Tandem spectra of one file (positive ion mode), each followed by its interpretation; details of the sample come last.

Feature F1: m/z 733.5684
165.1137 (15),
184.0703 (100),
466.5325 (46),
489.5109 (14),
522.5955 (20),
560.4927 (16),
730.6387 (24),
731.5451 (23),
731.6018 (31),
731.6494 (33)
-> Unknown. RT 11.3 min.

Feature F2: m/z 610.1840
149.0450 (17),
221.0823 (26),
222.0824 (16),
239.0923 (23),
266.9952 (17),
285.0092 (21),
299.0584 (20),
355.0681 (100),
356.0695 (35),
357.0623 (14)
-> Reads as siloxane background ion. A better scan would help confirm this. (p = 0.93). RT 11.3 min.

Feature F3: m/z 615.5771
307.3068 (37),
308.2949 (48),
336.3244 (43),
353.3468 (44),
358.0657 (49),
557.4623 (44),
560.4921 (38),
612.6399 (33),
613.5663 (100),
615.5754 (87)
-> No annotation. RT 11.3 min.

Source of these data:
Species named by the depositors: Homo sapiens
Mass spectrometer: maXis
Study design: Sputum from cystic fibrosis patients was cultured at different pH values (5 to 8.5) to see how pH changes the sputum metabolome. Each patient sample is compared across the pH series, with uncultured sputum and a control series (Con) also included.
Dose: pH 7.5
Study: WinCF pH Experiment Dec 2015
Tags: Cystic Fibrosis
Accession: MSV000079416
